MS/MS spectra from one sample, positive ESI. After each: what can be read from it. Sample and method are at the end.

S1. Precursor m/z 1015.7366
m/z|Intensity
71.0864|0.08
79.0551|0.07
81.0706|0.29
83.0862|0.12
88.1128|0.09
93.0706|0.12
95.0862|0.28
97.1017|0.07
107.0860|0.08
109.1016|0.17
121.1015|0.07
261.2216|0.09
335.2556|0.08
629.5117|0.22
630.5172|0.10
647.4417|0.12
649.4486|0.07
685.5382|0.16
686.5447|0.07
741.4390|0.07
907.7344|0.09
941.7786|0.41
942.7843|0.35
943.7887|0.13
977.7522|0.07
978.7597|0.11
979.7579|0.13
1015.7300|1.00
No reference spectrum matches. No confident formula. Low-mass fragments fit 109.1016 C8H13+, 107.0860 C8H11+, 95.0862 C7H11+, 93.0706 C7H9+, 88.1128 C5H14N+, 83.0862 C6H11+, 81.0706 C6H9+, 71.0864 C5H11+. Elutes at 15.5 min.

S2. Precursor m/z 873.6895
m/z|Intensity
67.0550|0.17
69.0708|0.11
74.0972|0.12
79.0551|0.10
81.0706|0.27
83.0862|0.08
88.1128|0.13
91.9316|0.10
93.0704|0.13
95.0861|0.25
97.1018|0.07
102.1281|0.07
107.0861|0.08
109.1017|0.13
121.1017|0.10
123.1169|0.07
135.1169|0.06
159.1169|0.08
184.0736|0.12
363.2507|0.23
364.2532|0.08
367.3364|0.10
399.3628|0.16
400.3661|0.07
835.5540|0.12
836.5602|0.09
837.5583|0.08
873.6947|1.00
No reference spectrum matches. No confident formula. Low-mass fragments fit 109.1017 C8H13+, 95.0861 C7H11+, 93.0704 C7H9+, 88.1128 C5H14N+, 81.0706 C6H9+, 74.0972 C4H12N+, 69.0708 C5H9+, 67.0550 C5H7+. Elutes at 15.6 min.

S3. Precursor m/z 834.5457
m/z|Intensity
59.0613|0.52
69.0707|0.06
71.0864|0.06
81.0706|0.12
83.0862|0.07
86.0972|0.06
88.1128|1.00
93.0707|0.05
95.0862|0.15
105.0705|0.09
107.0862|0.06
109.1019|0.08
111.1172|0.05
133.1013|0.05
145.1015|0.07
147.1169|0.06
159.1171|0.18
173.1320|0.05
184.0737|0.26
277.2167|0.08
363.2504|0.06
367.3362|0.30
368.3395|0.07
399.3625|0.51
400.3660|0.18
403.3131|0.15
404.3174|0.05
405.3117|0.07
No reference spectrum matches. No confident formula. Low-mass fragments fit 109.1019 C8H13+, 105.0705 C8H9+, 95.0862 C7H11+, 88.1128 C5H14N+, 83.0862 C6H11+, 81.0706 C6H9+, 69.0707 C5H9+, 59.0613 C2H7N2+. Elutes at 15.5 min.

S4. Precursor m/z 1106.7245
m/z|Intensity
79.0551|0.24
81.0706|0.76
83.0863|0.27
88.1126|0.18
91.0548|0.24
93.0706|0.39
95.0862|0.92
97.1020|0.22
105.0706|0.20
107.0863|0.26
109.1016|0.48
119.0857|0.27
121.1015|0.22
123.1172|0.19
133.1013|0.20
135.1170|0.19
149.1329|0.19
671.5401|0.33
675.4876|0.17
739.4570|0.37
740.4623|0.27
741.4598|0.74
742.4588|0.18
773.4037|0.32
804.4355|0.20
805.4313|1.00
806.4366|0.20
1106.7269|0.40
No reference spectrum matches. No confident formula. Low-mass fragments fit 109.1016 C8H13+, 107.0863 C8H11+, 95.0862 C7H11+, 93.0706 C7H9+, 91.0548 C7H7+, 83.0863 C6H11+, 81.0706 C6H9+, 79.0551 C6H7+. Elutes at 15.6 min.

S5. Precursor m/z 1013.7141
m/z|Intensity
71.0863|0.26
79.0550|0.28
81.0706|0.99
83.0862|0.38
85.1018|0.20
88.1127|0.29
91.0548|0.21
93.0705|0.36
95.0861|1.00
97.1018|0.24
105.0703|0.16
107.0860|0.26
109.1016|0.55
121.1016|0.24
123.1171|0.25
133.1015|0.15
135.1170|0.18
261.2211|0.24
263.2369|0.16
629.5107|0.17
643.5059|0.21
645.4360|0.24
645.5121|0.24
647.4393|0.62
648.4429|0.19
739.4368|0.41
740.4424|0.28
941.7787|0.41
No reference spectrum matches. No confident formula. Low-mass fragments fit 109.1016 C8H13+, 95.0861 C7H11+, 93.0705 C7H9+, 88.1127 C5H14N+, 83.0862 C6H11+, 81.0706 C6H9+, 79.0550 C6H7+, 71.0863 C5H11+. Elutes at 15.6 min.

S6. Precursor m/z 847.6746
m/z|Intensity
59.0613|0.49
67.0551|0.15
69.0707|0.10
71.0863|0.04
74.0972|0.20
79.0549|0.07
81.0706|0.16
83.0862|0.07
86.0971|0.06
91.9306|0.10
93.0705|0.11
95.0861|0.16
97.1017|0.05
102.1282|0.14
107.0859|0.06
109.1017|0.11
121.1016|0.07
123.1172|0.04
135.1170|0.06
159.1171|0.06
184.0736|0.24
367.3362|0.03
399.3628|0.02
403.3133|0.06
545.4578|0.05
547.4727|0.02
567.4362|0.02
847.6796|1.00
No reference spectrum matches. No confident formula. Low-mass fragments fit 109.1017 C8H13+, 102.1282 C6H16N+, 95.0861 C7H11+, 93.0705 C7H9+, 81.0706 C6H9+, 74.0972 C4H12N+, 67.0551 C5H7+, 59.0613 C2H7N2+. Elutes at 15.5 min.

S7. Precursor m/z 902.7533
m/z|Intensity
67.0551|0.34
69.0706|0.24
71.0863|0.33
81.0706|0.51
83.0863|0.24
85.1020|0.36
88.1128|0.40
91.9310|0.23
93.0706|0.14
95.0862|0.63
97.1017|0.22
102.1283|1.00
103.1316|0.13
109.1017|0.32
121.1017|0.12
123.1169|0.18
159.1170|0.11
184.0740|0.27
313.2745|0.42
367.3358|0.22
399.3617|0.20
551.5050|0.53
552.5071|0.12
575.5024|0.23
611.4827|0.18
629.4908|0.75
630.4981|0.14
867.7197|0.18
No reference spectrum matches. No confident formula. Precursor loses H2O + NH3 to 867.7197. Low-mass fragments fit 109.1017 C8H13+, 102.1283 C6H16N+, 95.0862 C7H11+, 88.1128 C5H14N+, 85.1020 C6H13+, 81.0706 C6H9+, 71.0863 C5H11+, 67.0551 C5H7+. Elutes at 15.6 min.

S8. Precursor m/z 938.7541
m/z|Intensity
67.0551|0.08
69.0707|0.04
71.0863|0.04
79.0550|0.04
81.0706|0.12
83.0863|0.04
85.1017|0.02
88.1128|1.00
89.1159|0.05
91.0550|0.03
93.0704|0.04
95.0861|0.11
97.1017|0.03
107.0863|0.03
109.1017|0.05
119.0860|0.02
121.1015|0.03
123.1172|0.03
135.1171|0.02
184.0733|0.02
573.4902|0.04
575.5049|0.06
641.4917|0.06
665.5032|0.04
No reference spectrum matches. No confident formula. Low-mass fragments fit 109.1017 C8H13+, 95.0861 C7H11+, 88.1128 C5H14N+, 81.0706 C6H9+, 67.0551 C5H7+. Elutes at 15.5 min.

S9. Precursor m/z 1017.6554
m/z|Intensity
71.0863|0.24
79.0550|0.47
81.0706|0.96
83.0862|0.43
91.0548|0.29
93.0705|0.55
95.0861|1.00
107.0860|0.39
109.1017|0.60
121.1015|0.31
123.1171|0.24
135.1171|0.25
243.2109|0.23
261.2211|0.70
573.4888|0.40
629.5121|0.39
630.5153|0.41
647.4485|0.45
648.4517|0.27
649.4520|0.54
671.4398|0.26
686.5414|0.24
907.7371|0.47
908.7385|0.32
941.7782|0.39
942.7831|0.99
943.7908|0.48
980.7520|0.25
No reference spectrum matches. No confident formula. Low-mass fragments fit 109.1017 C8H13+, 107.0860 C8H11+, 95.0861 C7H11+, 93.0705 C7H9+, 91.0548 C7H7+, 83.0862 C6H11+, 81.0706 C6H9+, 79.0550 C6H7+. Elutes at 15.6 min.

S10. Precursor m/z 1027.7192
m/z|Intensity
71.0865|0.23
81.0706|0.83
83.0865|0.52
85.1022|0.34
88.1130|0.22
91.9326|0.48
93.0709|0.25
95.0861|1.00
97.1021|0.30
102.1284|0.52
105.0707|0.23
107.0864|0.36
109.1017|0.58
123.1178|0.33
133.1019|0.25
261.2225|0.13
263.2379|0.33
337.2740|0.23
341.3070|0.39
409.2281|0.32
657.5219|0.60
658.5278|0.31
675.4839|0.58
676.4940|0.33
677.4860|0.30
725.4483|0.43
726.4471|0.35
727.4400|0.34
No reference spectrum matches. No confident formula. Low-mass fragments fit 123.1178 C9H15+, 109.1017 C8H13+, 107.0864 C8H11+, 102.1284 C6H16N+, 95.0861 C7H11+, 85.1022 C6H13+, 83.0865 C6H11+, 81.0706 C6H9+. Elutes at 15.5 min.

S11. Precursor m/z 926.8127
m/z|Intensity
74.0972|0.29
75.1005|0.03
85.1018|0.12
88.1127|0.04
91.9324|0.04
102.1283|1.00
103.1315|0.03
Ion formula probably C59H108NO6+. Class: Glycerolipids. Estimated probability 0.87. Elutes at 15.6 min.

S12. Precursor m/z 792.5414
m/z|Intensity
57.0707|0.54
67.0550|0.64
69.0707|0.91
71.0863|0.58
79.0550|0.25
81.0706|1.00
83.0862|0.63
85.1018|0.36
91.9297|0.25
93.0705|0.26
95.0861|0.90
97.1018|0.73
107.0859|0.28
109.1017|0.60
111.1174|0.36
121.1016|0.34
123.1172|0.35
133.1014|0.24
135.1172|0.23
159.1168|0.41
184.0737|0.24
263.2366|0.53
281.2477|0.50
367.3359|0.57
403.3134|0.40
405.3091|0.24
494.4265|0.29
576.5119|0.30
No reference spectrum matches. No confident formula. Low-mass fragments fit 109.1017 C8H13+, 97.1018 C7H13+, 95.0861 C7H11+, 83.0862 C6H11+, 81.0706 C6H9+, 71.0863 C5H11+, 69.0707 C5H9+, 67.0550 C5H7+. Elutes at 15.6 min.

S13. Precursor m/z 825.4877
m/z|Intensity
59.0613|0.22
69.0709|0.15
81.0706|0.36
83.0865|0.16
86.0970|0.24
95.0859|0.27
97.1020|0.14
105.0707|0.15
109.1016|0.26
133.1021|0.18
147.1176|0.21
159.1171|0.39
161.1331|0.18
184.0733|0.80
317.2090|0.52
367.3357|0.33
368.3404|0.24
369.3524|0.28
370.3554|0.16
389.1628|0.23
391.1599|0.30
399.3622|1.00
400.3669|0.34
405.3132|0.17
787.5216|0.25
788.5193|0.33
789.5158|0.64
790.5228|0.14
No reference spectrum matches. No confident formula. Precursor loses HCl to 789.5158. Low-mass fragments fit 147.1176 C11H15+, 133.1021 C10H13+, 109.1016 C8H13+, 95.0859 C7H11+, 86.0970 C5H12N+, 83.0865 C6H11+, 81.0706 C6H9+, 59.0613 C2H7N2+. Elutes at 15.5 min.

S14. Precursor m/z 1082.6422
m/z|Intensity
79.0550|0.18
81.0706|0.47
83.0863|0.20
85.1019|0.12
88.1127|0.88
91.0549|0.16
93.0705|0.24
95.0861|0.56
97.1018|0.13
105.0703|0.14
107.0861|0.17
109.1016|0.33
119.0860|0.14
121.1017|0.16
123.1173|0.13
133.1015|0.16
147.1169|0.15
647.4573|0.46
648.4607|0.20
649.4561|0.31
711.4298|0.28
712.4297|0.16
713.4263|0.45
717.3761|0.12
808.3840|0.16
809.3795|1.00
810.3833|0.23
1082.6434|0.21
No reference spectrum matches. No confident formula. Low-mass fragments fit 109.1016 C8H13+, 107.0861 C8H11+, 95.0861 C7H11+, 93.0705 C7H9+, 88.1127 C5H14N+, 83.0863 C6H11+, 81.0706 C6H9+, 79.0550 C6H7+. Elutes at 15.6 min.

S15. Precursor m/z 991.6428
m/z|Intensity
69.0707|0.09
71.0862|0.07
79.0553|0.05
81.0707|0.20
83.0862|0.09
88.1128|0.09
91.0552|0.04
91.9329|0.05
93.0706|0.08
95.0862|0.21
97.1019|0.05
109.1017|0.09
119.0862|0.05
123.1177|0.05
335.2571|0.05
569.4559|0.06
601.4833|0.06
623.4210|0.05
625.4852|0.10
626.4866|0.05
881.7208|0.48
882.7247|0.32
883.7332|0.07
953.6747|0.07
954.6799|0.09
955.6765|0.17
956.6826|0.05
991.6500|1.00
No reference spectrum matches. No confident formula. Precursor loses HCl to 955.6765. Low-mass fragments fit 109.1017 C8H13+, 95.0862 C7H11+, 93.0706 C7H9+, 88.1128 C5H14N+, 83.0862 C6H11+, 81.0707 C6H9+, 71.0862 C5H11+, 69.0707 C5H9+. Elutes at 15.5 min.

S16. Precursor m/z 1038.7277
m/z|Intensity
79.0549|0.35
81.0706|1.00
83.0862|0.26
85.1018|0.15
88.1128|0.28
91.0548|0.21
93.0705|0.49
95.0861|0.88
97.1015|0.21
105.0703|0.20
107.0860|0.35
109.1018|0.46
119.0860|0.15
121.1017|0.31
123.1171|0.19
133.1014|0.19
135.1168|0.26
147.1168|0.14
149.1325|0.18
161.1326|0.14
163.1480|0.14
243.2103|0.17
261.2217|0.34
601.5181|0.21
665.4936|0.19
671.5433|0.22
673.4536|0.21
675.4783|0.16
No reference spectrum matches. No confident formula. Low-mass fragments fit 121.1017 C9H13+, 109.1018 C8H13+, 107.0860 C8H11+, 95.0861 C7H11+, 93.0705 C7H9+, 88.1128 C5H14N+, 81.0706 C6H9+, 79.0549 C6H7+. Elutes at 15.6 min.

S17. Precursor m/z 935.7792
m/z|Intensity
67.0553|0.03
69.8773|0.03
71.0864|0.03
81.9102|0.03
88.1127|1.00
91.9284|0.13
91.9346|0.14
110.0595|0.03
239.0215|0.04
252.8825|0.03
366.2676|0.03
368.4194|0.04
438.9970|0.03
Ion formula probably C59H103N2O6+. Another ion of the same compound would help confirm this. Estimated probability 0.83. Elutes at 15.6 min.

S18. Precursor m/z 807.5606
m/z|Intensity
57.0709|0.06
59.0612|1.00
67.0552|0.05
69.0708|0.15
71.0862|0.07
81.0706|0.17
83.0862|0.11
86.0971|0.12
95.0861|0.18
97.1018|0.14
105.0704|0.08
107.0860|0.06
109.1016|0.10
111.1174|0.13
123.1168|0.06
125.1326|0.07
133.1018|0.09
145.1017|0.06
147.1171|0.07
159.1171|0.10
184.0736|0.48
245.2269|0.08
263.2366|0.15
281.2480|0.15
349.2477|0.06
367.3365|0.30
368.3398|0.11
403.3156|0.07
Ion formula probably C42H81NO11P+. What was isolated is the M+1 isotope of that ion. Estimated probability 0.53. Elutes at 15.5 min.

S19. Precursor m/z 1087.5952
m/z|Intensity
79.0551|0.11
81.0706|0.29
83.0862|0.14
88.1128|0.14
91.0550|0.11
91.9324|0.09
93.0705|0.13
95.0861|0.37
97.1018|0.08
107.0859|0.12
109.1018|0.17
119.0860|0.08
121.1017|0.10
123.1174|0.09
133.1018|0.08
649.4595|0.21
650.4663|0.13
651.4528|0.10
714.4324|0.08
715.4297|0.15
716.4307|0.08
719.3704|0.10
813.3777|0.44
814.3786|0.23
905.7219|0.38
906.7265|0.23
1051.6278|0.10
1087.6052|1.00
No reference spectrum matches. No confident formula. Precursor loses HCl to 1051.6278. Low-mass fragments fit 109.1018 C8H13+, 95.0861 C7H11+, 93.0705 C7H9+, 91.0550 C7H7+, 88.1128 C5H14N+, 83.0862 C6H11+, 81.0706 C6H9+, 79.0551 C6H7+. Elutes at 15.5 min.

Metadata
Organism or sample type: Homo sapiens
Acquired on: Q-Exactive
Preparation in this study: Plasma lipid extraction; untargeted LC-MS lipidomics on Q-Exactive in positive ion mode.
Material: plasma
Method: positive mode LC-MS, Q-Exactive
Clinical group: early-stage lung cancer
Project: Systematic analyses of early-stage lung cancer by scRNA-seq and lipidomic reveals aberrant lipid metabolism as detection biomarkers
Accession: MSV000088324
